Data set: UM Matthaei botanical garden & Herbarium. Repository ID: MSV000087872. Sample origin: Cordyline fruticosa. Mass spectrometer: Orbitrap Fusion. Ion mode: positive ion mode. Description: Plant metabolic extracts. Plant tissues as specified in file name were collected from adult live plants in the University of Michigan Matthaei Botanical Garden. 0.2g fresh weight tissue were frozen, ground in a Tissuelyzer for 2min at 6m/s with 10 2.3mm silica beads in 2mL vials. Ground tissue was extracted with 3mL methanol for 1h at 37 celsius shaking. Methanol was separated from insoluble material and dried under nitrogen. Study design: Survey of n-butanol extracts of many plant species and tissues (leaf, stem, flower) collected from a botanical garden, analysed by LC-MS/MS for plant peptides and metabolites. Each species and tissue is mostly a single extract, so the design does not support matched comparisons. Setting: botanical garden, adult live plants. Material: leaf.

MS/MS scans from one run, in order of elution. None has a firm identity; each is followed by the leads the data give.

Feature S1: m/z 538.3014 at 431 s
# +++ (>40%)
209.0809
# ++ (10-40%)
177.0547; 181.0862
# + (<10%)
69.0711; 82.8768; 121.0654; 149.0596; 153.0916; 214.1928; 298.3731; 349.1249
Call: Candidate ion formulas, none certain: C28H44NO9+ 0.75. Under C28H44NO9+: assigned ions: 209.0809 C11H13O4+, 181.0862 C10H13O3+, 177.0547 C10H9O3+, 153.0916 C9H13O2+, 149.0596 C9H9O2+, 121.0654 C8H9O+. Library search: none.

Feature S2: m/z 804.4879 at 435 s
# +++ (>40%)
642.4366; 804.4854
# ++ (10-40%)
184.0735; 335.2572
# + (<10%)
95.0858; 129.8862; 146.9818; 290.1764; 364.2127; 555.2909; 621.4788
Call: Precursor loses C6H10O5 to 642.4366. Fragments with one fitting formula: 95.0858 C7H11+. No confident formula. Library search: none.

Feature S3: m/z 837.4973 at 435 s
# +++ (>40%)
97.0652 [C6H9O+]; 255.2106 [C19H27+]; 259.1176 [C12H19O6+]; 273.2212 [C19H29O+]
# ++ (10-40%)
97.0288 [C5H5O2+]; 115.0756 [C6H11O2+]; 145.0496 [C6H9O4+]; 241.1069 [C12H17O5+]
# + (<10%)
69.0341; 69.0706 [C5H9+]; 85.0290 [C4H5O2+]; 99.0442; 109.0650 [C7H9O+]; 121.1011; 127.0391; 147.1168 [C11H15+]; 159.1170 [C12H15+]; 161.1323 [C12H17+]; 167.1069 [C10H15O2+]; 173.1322; 223.0962; 285.2570; 313.2736; 381.3147; 399.3266; 417.3362 [C27H45O3+]; 531.3316 [C31H47O7+]; 675.4470 [C39H63O9+ (loss of C6H10O5)]
Call: Tentative composition C45H73O14+. Estimated probability 0.79.

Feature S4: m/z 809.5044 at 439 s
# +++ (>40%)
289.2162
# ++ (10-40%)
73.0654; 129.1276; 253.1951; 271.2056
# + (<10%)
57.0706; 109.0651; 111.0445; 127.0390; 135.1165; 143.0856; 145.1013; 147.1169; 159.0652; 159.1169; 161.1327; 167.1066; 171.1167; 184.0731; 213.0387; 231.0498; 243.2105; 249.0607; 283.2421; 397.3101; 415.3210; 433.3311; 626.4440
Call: Fragments with one fitting formula: 147.1169 C11H15+, 129.1276 C8H17O+, 73.0654 C4H9O+. No confident formula. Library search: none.

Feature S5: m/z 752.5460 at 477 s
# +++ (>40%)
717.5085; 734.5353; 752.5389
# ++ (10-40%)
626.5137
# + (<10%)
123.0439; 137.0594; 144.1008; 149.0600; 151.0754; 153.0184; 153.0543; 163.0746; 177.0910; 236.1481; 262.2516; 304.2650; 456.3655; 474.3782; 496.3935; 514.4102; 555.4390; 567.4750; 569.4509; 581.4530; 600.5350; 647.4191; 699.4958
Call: Precursor loses H2O to 734.5353, H2O + NH3 to 717.5085. No confident formula. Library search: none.

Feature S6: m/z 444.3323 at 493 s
# +++ (>40%)
89.0602; 133.0860; 165.0911 [C10H13O2+]; 315.1802 [C16H27O6+ (loss of C8H19N)]
# ++ (10-40%)
57.0707 [C4H9+]; 121.0650 [C8H9O+]; 177.1122; 209.1173 [C12H17O3+]; 233.1899 [C16H25O+]; 277.2162; 427.3053 [C24H43O6+ (loss of NH3)]
# + (<10%)
87.0447; 93.0703; 113.1328; 147.0804 [C10H11O+]; 149.0961; 191.1064; 199.0727; 221.1378; 227.1279 [C12H19O4+]; 253.1437; 271.1538 [C14H23O5+ (loss of C10H23NO)]; 321.2423; 444.3321 [precursor]
Call: Likely CC(C)(C)CC(C)(C)c1ccc(OCCOCCOCCOCCOCCO)cc1 (C24H42O6, [M+NH4]+). Class: Benzene and substituted derivatives. Estimated probability 0.77.
Possible structures for C24H42O6 [M+NH4]+ (probability): CC(C)(C)CC(C)(C)c1ccc(OCCOCCOCCOCCOCCO)cc1 0.77; something else 0.23

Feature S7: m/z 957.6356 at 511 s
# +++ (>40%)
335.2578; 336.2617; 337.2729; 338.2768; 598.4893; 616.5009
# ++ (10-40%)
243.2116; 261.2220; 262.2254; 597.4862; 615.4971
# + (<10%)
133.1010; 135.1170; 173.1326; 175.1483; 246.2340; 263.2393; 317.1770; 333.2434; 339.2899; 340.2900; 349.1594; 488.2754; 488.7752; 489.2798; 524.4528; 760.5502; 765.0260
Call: Fragments with one fitting formula: 173.1326 C13H17+, 135.1170 C10H15+, 133.1010 C10H13+. No confident formula. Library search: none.
